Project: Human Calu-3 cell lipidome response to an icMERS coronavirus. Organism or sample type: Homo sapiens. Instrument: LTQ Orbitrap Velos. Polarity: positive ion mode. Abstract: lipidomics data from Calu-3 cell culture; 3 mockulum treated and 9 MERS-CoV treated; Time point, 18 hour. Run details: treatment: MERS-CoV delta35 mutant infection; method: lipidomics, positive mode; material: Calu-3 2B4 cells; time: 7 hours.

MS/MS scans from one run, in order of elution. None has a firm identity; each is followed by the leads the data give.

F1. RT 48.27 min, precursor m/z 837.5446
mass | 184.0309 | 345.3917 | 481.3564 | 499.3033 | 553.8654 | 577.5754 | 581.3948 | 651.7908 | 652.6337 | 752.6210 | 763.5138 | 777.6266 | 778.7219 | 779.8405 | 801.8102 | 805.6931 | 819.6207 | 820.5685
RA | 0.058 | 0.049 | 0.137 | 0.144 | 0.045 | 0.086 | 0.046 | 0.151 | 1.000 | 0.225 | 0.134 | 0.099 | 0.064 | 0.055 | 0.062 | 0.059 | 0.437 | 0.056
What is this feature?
Best ion formula, uncertain: C43H82O13P+. Another ion of the same compound would help confirm this. Some main peaks are unassigned, so the spectrum may be mixed.

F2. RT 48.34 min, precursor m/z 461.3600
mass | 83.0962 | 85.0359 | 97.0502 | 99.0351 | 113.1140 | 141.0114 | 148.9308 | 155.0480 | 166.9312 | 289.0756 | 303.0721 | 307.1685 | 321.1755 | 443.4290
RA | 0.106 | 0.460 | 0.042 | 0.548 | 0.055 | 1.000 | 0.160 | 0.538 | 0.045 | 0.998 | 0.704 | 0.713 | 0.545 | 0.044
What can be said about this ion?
The ion is C29H49O4+. A better scan would help confirm this. Some main peaks are unassigned, so the spectrum may be mixed.

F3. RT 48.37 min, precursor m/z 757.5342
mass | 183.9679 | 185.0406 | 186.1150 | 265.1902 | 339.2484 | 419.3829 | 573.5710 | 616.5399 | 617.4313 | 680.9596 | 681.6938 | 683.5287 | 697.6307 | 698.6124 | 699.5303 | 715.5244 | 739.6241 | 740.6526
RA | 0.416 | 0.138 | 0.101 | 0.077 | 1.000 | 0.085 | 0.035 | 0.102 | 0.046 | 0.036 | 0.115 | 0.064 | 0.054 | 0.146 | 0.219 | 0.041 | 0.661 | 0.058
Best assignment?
Best ion formula, uncertain: C42H78O9P+. A better scan would help confirm this. Some main peaks are unassigned, so the spectrum may be mixed.

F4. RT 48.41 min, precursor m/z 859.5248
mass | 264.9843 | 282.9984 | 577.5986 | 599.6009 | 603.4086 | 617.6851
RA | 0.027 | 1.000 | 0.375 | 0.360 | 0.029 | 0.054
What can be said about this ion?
Best ion formula, uncertain: C43H81NaO13P+. A better scan would help confirm this.

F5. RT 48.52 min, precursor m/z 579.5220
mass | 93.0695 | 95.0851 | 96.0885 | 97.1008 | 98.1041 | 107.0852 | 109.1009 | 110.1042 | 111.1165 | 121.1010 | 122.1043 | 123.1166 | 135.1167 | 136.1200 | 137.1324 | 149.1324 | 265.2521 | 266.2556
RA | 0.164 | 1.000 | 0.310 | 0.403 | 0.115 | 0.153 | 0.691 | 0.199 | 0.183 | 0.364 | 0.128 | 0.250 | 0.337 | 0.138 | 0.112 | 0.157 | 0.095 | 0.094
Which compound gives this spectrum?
Ranked ion formulas (unconfirmed): C39H67N2O+ (68% of fragment height). Small ions: 149.1324 C11H17+, 137.1324 C10H17+, 135.1167 C10H15+, 123.1166 C9H15+, 121.1010 C9H13+, 111.1165 C8H15+, 109.1009 C8H13+, 107.0852 C8H11+, 97.1008 C7H13+, 95.0851 C7H11+, 93.0695 C7H9+.

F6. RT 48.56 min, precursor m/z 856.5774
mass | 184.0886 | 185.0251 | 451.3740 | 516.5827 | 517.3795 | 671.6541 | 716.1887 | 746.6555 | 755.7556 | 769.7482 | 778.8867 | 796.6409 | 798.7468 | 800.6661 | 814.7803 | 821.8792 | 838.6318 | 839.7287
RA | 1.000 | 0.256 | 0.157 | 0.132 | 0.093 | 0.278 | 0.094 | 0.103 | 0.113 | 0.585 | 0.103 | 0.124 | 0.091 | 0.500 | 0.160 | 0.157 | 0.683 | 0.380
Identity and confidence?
Best ion formula, uncertain: C43H85NO13P+. What was isolated is the M+2 isotope of that ion.

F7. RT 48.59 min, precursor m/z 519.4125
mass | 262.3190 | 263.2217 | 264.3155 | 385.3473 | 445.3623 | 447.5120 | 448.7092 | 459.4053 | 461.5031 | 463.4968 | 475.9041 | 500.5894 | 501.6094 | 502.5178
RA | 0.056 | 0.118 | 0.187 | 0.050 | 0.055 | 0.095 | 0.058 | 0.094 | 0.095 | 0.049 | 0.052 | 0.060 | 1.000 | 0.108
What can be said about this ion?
Best ion formula, uncertain: C31H55N2O4+. A better scan would help confirm this.

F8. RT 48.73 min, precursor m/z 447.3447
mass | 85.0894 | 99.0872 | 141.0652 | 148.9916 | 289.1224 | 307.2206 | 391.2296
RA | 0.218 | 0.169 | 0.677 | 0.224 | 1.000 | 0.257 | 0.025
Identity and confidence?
Best ion formula, uncertain: C28H47O4+. A better scan would help confirm this. Some main peaks are unassigned, so the spectrum may be mixed.

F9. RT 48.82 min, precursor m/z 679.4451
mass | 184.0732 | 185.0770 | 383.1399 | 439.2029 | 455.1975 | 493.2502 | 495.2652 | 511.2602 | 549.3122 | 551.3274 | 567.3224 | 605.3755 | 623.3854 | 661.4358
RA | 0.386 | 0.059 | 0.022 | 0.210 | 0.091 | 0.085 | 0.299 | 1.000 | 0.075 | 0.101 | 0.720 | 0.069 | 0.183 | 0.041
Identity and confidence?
Ranked ion formulas (unconfirmed): C44H59N2O4+ (96% of fragment height). Losses from the precursor: C4H8 to 623.3854.

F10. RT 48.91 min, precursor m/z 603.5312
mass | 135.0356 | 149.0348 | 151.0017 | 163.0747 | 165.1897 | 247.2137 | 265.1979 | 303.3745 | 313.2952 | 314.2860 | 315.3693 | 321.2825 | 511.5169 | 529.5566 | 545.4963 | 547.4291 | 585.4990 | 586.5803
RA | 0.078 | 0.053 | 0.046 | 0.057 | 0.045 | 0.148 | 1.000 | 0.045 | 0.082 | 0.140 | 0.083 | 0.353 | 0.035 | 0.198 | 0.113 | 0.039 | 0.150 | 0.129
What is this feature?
Best ion formula, uncertain: C39H71O4+.

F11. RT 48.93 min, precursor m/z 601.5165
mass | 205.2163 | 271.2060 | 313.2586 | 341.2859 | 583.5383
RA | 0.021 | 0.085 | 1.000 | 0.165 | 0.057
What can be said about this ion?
Best ion formula, uncertain: C39H69O4+. Some main peaks are unassigned, so the spectrum may be mixed.

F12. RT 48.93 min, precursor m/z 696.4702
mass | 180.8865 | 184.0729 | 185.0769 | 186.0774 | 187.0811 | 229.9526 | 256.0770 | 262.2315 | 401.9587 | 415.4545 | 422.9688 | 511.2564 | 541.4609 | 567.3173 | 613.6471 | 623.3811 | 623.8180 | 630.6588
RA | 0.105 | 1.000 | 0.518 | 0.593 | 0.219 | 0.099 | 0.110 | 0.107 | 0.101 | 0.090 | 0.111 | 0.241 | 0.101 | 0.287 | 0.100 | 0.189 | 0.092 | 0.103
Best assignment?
Best ion formula, uncertain: C42H67NO5P+. A better scan would help confirm this.

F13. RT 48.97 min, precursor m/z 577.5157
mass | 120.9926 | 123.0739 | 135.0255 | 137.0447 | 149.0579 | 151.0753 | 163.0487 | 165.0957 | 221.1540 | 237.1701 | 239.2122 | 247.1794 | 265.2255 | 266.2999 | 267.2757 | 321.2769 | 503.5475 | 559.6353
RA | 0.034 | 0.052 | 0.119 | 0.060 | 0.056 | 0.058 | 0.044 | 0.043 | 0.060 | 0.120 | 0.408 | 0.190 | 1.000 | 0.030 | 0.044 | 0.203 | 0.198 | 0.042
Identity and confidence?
The ion is C37H69O4+. A better scan would help confirm this.

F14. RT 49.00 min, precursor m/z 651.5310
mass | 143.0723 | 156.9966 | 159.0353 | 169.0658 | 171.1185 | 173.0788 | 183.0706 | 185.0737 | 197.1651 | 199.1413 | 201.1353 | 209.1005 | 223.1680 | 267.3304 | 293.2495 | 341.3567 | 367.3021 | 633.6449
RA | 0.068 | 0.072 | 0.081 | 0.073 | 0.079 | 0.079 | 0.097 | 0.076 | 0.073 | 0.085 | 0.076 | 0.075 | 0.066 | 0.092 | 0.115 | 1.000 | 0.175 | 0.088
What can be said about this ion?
The ion is C43H71O4+. A better scan would help confirm this. Some main peaks are unassigned, so the spectrum may be mixed.

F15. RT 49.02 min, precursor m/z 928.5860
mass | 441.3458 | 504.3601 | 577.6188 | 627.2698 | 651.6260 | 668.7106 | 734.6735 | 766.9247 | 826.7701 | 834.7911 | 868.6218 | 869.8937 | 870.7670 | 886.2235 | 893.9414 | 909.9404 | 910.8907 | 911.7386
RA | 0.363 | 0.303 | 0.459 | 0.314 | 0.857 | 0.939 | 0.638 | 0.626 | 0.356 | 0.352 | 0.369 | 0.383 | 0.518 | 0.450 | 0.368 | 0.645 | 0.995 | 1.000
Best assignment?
Best ion formula, uncertain: C49H87NO13P+. Some main peaks are unassigned, so the spectrum may be mixed.

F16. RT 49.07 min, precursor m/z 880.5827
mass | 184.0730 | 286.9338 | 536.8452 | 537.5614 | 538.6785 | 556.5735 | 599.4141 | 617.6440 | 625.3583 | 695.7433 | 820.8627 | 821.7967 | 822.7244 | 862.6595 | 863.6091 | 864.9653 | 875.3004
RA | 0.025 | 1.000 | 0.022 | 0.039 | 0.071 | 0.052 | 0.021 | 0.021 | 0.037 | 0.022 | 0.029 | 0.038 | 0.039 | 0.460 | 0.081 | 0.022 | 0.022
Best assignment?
Best ion formula, uncertain: C45H87NO13P+. Another ion of the same compound would help confirm this. Some main peaks are unassigned, so the spectrum may be mixed.

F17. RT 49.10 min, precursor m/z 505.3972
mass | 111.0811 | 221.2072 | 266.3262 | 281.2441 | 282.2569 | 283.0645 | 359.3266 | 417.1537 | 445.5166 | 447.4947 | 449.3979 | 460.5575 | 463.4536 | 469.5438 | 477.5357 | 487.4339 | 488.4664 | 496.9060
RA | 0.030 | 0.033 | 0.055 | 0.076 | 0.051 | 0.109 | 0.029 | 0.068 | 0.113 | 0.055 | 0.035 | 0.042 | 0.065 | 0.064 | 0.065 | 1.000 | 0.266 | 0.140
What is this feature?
Likely siloxane background ion. A better scan would help confirm this.

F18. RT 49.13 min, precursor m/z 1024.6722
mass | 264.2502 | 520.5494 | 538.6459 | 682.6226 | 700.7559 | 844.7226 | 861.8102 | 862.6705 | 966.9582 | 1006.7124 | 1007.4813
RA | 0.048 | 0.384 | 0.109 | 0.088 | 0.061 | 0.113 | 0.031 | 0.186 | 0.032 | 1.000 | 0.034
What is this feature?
Best ion formula, uncertain: C52H98NO18+. A better scan would help confirm this. Some main peaks are unassigned, so the spectrum may be mixed.

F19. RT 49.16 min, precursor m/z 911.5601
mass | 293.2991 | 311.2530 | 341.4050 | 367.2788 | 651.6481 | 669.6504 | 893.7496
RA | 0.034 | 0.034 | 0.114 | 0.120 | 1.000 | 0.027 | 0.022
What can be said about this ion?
The ion is C49H84O13P+. A better scan would help confirm this.

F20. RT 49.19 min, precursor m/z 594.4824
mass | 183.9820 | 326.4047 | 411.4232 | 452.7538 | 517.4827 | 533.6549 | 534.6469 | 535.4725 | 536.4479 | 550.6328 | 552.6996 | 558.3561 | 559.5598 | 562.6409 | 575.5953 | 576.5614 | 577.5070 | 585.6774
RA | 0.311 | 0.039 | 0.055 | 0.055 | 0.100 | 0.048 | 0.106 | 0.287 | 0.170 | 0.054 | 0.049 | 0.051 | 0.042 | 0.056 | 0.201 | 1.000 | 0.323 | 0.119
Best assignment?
The ion is C32H69NO6P+. A better scan would help confirm this.

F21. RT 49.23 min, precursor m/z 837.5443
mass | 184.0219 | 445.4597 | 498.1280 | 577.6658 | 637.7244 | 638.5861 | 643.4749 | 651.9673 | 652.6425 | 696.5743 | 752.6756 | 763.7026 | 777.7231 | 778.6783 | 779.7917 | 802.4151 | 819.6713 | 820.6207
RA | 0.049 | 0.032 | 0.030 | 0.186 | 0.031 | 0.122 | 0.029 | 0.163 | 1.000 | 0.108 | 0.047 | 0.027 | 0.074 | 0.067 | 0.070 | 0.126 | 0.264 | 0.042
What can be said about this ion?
Best ion formula, uncertain: C43H82O13P+. Another ion of the same compound would help confirm this. Some main peaks are unassigned, so the spectrum may be mixed.

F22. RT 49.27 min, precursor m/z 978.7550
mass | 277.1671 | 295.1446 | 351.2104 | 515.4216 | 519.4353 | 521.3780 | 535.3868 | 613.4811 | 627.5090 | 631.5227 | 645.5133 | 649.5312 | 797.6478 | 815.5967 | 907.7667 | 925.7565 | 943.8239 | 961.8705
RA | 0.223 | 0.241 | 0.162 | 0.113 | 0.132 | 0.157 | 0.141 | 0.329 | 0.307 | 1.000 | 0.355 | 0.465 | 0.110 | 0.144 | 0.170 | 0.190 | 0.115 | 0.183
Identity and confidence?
Best ion formula, uncertain: C57H104NO11+. A better scan would help confirm this.

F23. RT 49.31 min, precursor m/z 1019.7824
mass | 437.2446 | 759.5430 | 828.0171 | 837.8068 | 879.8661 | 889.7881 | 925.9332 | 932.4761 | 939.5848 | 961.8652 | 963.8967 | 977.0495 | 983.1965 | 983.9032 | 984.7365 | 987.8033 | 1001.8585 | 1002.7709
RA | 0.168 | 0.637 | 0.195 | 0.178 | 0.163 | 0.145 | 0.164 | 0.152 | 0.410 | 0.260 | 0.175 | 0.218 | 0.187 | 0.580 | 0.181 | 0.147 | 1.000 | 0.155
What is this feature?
Best ion formula, uncertain: C59H107N2O11+. Another ion of the same compound would help confirm this. Some main peaks are unassigned, so the spectrum may be mixed.

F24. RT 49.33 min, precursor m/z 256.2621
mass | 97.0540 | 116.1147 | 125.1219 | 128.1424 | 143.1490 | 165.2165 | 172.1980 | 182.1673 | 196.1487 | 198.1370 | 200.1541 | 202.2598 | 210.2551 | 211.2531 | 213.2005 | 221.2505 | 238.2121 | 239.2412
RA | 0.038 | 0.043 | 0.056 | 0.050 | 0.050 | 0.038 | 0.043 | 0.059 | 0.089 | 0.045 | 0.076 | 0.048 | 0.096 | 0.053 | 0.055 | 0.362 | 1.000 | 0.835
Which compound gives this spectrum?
Best ion formula, uncertain: C16H34NO+. Some main peaks are unassigned, so the spectrum may be mixed.

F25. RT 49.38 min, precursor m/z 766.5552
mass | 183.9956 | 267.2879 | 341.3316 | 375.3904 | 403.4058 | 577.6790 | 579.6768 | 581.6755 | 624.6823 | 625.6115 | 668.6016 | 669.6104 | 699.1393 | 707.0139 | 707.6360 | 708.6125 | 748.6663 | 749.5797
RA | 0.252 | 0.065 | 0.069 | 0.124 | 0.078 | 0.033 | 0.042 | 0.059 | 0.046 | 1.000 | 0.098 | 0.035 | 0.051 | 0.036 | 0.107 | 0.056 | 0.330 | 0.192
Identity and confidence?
Best ion formula, uncertain: C40H81NO10P+. Some main peaks are unassigned, so the spectrum may be mixed.
